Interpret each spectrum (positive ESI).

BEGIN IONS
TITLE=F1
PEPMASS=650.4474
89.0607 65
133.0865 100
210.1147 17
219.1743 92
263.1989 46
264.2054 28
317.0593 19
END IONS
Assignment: Ion formula probably C33H64NO11+. Retention time: 6.4 min.
Annotated peaks: m/z 133.0865 C6H13O3+; m/z 219.1743 C15H23O+
Candidates for C33H60O11 [M+NH4]+, with the chance of each: CCCCCCCc1ccc(OCCOCCOCCOCCOCCOCCOCCOCCOCCOCCO)cc1 (in silico) (10%); CC(C)(C)CC(C)(C)c1ccc(OCOCCOCCOCCOCCOCCOCCOCCOCCOCCO)cc1 (in silico) (4%); none of these (86%)

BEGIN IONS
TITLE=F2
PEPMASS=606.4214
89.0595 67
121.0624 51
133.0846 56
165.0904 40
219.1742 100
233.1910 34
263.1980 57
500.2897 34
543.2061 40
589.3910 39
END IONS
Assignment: Ion formula C31H60NO10+; adduct and structure open. A better scan would help confirm this. Retention time: 6.4 min.

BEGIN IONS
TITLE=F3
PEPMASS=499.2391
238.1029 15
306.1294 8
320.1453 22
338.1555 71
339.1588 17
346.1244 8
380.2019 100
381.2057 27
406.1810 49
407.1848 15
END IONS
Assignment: [M+H]+ of C31H31FN2O3, probably CC(C)c1c(C(=O)Nc2ccccc2)c(-c2ccccc2)c(-c2ccc(F)cc2)n1CCCCC(=O)O. Likely class: Pyrroles. Retention time: 6.4 min.
Annotated peaks: m/z 238.1029 C16H13FN+; m/z 306.1294 C20H17FNO+; m/z 320.1453 C21H19FNO+; m/z 338.1555 C21H21FNO2+; m/z 346.1244 C22H17FNO2+
Candidates for C31H31FN2O3 [M+H]+, with the chance of each: CC(C)c1c(C(=O)Nc2ccccc2)c(-c2ccccc2)c(-c2ccc(F)cc2)n1CCCCC(=O)O (74%); none of these (26%)

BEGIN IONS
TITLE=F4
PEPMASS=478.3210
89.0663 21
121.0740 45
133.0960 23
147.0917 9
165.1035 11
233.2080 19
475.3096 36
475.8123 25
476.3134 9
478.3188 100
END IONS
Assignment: Fragments with one fitting formula: 147.0917 C9H11N2+. Retention time: 6.5 min.

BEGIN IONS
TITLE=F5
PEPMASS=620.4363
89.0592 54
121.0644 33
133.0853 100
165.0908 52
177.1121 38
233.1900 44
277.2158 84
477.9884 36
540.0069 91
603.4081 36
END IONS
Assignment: Tentatively Igepal CA, CC(C)(C)CC(C)(C)c1ccc(OCCOCCOCCOCCOCCOCCOCCOCCOCCO)cc1 (C32H58O10, [M+NH4]+). Retention time: 6.7 min.
Annotated peaks: m/z 89.0592 C4H9O2+; m/z 121.0644 C8H9O+; m/z 133.0853 C6H13O3+; m/z 165.0908 C10H13O2+; m/z 177.1121 C8H17O4+; m/z 233.1900 C16H25O+; m/z 277.2158 C18H29O2+; m/z 603.4081 C32H59O10+
Candidates for C32H58O10 [M+NH4]+, with the chance of each: Igepal CA, CC(C)(C)CC(C)(C)c1ccc(OCCOCCOCCOCCOCCOCCOCCOCCOCCO)cc1 (51%); CCCCCCCCc1ccc(OCCOCCOCCOCCOCCOCCOCCOCCOCCO)cc1 (13%); CC(C)CCCCCc1ccc(OCCOCCOCCOCCOCCOCCOCCOCCOCCO)cc1 (4%); none of these (32%)

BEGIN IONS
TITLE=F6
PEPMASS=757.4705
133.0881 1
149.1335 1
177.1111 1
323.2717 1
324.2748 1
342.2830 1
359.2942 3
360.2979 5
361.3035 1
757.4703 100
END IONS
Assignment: Ion formula probably C38H70NaO13+. This ion alone may not settle the call. Retention time: 6.8 min.
Annotated peaks: m/z 177.1111 C8H17O4+; m/z 359.2942 C24H39O2+; m/z 757.4703 C38H70NaO13+ (precursor)

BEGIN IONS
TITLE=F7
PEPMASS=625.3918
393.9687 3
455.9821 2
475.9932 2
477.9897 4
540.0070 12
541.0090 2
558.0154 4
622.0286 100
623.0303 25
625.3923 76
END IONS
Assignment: Ion formula C32H58NaO10+; adduct and structure open. This ion alone may not settle the call. Some main peaks are unassigned, so the spectrum may be mixed. Retention time: 6.8 min.

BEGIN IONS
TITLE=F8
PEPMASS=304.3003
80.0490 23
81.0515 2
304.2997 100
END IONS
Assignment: Cetylpyridinium, CCCCCCCCCCCCCCCC[n+]1ccccc1 or a close isomer (C21H38N, [M]+). Likely class: Pyridines and derivatives. Retention time: 6.9 min.
Annotated peaks: m/z 80.0490 C5H6N+; m/z 304.2997 C21H38N+ (precursor)
Candidates for C21H38N [M]+, with the chance of each: Cetylpyridinium, CCCCCCCCCCCCCCCC[n+]1ccccc1 (91%); none of these (9%)

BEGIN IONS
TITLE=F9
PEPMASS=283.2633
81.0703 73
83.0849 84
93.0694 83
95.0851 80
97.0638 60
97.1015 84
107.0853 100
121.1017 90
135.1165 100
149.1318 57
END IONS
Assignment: Likely formula C18H34O2 ([M+H]+, ion C18H35O2+). Retention time: 7.0 min.
Annotated peaks: m/z 81.0703 C6H9+; m/z 83.0849 C6H11+; m/z 93.0694 C7H9+; m/z 95.0851 C7H11+; m/z 97.0638 C6H9O+; m/z 97.1015 C7H13+; m/z 107.0853 C8H11+; m/z 121.1017 C9H13+; m/z 135.1165 C10H15+; m/z 149.1318 C11H17+

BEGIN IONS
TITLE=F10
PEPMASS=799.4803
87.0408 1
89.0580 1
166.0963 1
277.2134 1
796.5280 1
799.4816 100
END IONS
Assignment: Ion formula probably C40H72NaO14+. This ion alone may not settle the call. Retention time: 7.0 min.

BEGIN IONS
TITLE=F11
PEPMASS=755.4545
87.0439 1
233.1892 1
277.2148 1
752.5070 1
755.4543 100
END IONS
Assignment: Likely formula C38H68O13 ([M+Na]+, ion C38H68NaO13+). This ion alone may not settle the call. Retention time: 7.0 min.
Annotated peaks: m/z 87.0439 C4H7O2+; m/z 233.1892 C16H25O+; m/z 277.2148 C18H29O2+; m/z 755.4543 C38H68NaO13+ (precursor)

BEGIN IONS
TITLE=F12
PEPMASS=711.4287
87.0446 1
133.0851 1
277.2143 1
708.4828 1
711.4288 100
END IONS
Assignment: Ion formula probably C36H64NaO12+. This ion alone may not settle the call. Retention time: 7.0 min.
Annotated peaks: m/z 87.0446 C4H7O2+; m/z 133.0851 C6H13O3+; m/z 277.2143 C16H30NaO2+; m/z 711.4288 C36H64NaO12+ (precursor)

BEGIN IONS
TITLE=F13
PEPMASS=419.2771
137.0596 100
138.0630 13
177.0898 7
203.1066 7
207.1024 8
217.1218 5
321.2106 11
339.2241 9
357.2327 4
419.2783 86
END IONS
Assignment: Ion formula probably C23H40NaO5+. A better scan would help confirm this. Retention time: 7.0 min.
Annotated peaks: m/z 137.0596 C8H9O2+; m/z 177.0898 C11H13O2+; m/z 203.1066 C13H15O2+; m/z 217.1218 C14H17O2+; m/z 419.2783 C23H40NaO5+ (precursor)

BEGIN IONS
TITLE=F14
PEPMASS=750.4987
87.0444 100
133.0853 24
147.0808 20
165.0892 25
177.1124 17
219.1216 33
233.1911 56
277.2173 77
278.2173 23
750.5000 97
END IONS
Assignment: Tentatively CCCCCCCCc1ccc(OCCOCCOCCOCCOCCOCCOCCOCCOCCOCCOCCOC(C)=O)cc1 or a related isomer (C38H68O13, [M+NH4]+). Retention time: 7.0 min.
Annotated peaks: m/z 87.0444 C4H7O2+; m/z 133.0853 C6H13O3+; m/z 147.0808 C10H11O+; m/z 177.1124 C8H17O4+; m/z 219.1216 C10H19O5+; m/z 750.5000 C38H72NO13+ (precursor)
Candidates for C38H68O13 [M+NH4]+, with the chance of each: CCCCCCCCc1ccc(OCCOCCOCCOCCOCCOCCOCCOCCOCCOCCOCCOC(C)=O)cc1 (30%); CC(=O)OCCOCCOCCOCCOCCOCCOCCOCCOCCOCCOCCOc1ccc(C(C)(C)CC(C)(C)C)cc1 (in silico) (11%); none of these (59%)

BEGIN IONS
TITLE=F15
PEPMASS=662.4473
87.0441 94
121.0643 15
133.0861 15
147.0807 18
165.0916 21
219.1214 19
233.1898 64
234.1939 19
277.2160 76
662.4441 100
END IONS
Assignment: Tentatively CCCCCCCCc1ccc(OCCOCCOCCOCCOCCOCCOCCOCCOCCOC(C)=O)cc1 or a related isomer (C34H60O11, [M+NH4]+). Retention time: 7.1 min.
Annotated peaks: m/z 87.0441 C4H7O2+; m/z 121.0643 C8H9O+; m/z 133.0861 C6H13O3+; m/z 147.0807 C10H11O+; m/z 165.0916 C10H13O2+; m/z 233.1898 C16H25O+; m/z 277.2160 C18H29O2+; m/z 662.4441 C34H64NO11+ (precursor)
Candidates for C34H60O11 [M+NH4]+, with the chance of each: CCCCCCCCc1ccc(OCCOCCOCCOCCOCCOCCOCCOCCOCCOC(C)=O)cc1 (22%); CC(=O)OCCOCCOCCOCCOCCOCCOCCOCCOCCOc1ccc(C(C)(C)CC(C)(C)C)cc1 (in silico) (6%); none of these (72%)

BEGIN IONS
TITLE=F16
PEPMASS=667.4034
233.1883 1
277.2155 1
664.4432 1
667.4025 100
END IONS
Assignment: Tentatively CCCCCCCCc1ccc(OCCOCCOCCOCCOCCOCCOCCOCCOCCOC(C)=O)cc1 or a related isomer (C34H60O11, [M+Na]+). This ion alone may not settle the call. Retention time: 7.1 min.
Annotated peaks: m/z 233.1883 C14H26NaO+; m/z 277.2155 C18H29O2+; m/z 667.4025 C34H60NaO11+ (precursor)

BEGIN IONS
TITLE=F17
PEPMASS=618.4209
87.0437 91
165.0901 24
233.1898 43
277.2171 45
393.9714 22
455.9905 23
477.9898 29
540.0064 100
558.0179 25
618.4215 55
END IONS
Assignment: Ion formula C32H60NO10+; adduct and structure open. Retention time: 7.1 min.

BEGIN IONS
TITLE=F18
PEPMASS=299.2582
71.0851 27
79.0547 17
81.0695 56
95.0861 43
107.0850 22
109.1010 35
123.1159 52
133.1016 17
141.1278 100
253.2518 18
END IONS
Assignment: Tentatively 10-Oxooctadecanoic acid, CCCCCCCCC(=O)CCCCCCCCC(=O)O (C18H34O3, [M+H]+). Retention time: 7.1 min.
Annotated peaks: m/z 71.0851 C5H11+; m/z 79.0547 C6H7+; m/z 81.0695 C6H9+; m/z 95.0861 C7H11+; m/z 107.0850 C8H11+; m/z 109.1010 C8H13+; m/z 123.1159 C9H15+; m/z 133.1016 C10H13+; m/z 141.1278 C9H17O+; m/z 253.2518 C17H33O+
Candidates for C18H34O3 [M+H]+, with the chance of each: 10-Oxooctadecanoic acid, CCCCCCCCC(=O)CCCCCCCCC(=O)O (65%); none of these (35%)

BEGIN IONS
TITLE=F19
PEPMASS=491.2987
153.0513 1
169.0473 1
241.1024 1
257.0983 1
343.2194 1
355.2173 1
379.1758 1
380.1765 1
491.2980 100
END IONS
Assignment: Ion formula probably C26H44NaO7+. A better scan would help confirm this. Retention time: 7.2 min.

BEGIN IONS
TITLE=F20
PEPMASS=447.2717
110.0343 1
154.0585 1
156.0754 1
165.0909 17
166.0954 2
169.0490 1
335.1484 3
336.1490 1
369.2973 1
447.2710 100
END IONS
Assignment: Likely formula C24H40O6 ([M+Na]+, ion C24H40NaO6+). A better scan would help confirm this. Retention time: 7.2 min.
Annotated peaks: m/z 165.0909 C10H13O2+; m/z 447.2710 C24H40NaO6+ (precursor)

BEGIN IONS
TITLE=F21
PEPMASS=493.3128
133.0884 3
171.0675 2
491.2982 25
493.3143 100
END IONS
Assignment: Ion formula probably C26H46NaO7+. A better scan would help confirm this. Retention time: 7.3 min.

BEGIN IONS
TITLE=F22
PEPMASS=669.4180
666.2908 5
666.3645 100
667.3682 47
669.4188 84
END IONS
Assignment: Ion formula C34H62NaO11+; adduct and structure open. This ion alone may not settle the call. Some main peaks are unassigned, so the spectrum may be mixed. Retention time: 7.3 min.

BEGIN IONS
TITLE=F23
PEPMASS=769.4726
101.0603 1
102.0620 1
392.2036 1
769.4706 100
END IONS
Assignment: Likely formula C39H70O13 ([M+Na]+, ion C39H70NaO13+). This ion alone may not settle the call. Retention time: 7.3 min.
Annotated peaks: m/z 101.0603 C5H9O2+; m/z 769.4706 C39H70NaO13+ (precursor)

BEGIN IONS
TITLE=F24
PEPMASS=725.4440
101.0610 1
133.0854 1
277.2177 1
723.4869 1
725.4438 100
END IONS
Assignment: Ion formula probably C43H67O5P2+. A better scan would help confirm this. Retention time: 7.3 min.

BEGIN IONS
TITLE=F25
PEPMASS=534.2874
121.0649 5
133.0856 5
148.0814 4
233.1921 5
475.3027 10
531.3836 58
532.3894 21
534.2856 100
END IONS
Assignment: Ion formula probably C27H45NNaO6S+. A better scan would help confirm this. Retention time: 7.4 min.

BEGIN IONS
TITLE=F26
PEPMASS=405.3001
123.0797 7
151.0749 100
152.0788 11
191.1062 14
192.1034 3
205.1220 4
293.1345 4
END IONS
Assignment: [M+H]+ of C25H40O4; probably 11'-Carboxy-gamma-chromanol, Cc1c(O)cc2c(c1C)OC(C)(CCCC(C)CCCC(C)CCC(=O)O)CC2 or a near isomer. Retention time: 7.4 min.
Annotated peaks: m/z 123.0797 C8H11O+; m/z 151.0749 C9H11O2+; m/z 191.1062 C12H15O2+
Candidates for C25H40O4 [M+H]+, with the chance of each: 11'-Carboxy-gamma-chromanol, Cc1c(O)cc2c(c1C)OC(C)(CCCC(C)CCCC(C)CCC(=O)O)CC2 (71%); none of these (29%)

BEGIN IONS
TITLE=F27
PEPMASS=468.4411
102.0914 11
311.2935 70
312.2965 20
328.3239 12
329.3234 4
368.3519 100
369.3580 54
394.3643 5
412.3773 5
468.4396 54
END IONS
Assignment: Tentatively CCCCCCCCCCCCCCCCCC(=O)OCCN1C(C)(C)CC(O)CC1(C)C or a related isomer (C29H57NO3, [M+H]+). Retention time: 7.5 min.
Annotated peaks: m/z 102.0914 C5H12NO+; m/z 311.2935 C20H39O2+; m/z 368.3519 C23H46NO2+; m/z 412.3773 C25H50NO3+; m/z 468.4396 C29H58NO3+ (precursor)
Candidates for C29H57NO3 [M+H]+, with the chance of each: CCCCCCCCCCCCCCCCCC(=O)OCCN1C(C)(C)CC(O)CC1(C)C (63%); none of these (37%)

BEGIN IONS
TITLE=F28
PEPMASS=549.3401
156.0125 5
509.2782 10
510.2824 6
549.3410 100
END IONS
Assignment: Ion formula probably C29H50NaO8+. This ion alone may not settle the call. Retention time: 7.5 min.

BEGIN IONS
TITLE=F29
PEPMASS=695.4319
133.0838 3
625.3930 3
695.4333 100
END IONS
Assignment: Ion formula probably C36H64NaO11+. This ion alone may not settle the call. Retention time: 7.6 min.

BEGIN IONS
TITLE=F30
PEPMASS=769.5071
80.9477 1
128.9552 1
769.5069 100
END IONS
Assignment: Ion formula probably C40H74NaO12+. This ion alone may not settle the call. Retention time: 7.6 min.

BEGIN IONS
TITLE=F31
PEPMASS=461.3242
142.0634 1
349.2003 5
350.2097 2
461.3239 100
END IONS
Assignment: Ion formula probably C26H46NaO5+. A better scan would help confirm this. Retention time: 7.7 min.

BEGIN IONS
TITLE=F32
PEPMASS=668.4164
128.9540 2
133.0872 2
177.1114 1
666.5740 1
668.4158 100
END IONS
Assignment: Ion formula probably C36H62NO8S+. A better scan would help confirm this. Retention time: 8.0 min.

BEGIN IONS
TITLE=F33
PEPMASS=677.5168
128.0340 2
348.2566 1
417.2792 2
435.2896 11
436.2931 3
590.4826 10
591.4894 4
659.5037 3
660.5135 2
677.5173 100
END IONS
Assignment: Neutral losses: H2O to 659.5037. Fragments with one fitting formula: 128.0340 C5H6NO3+. Retention time: 10.0 min.

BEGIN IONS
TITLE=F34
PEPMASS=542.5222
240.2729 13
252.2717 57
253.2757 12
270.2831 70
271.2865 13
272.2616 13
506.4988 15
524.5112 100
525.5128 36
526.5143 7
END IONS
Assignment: Neutral losses: H2O to 524.5112, 2 H2O to 506.4988. Retention time: 10.1 min.

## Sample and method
Sample origin: Homo sapiens
Mass spectrometer: maXis
Preparation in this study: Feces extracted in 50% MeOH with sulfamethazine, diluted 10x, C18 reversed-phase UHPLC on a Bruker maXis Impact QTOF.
Treatment: no buffer
Method: C18 RP-UHPLC, Bruker maXis Impact
Extract: 50% methanol
Clinical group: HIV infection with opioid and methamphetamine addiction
Material: feces
Project: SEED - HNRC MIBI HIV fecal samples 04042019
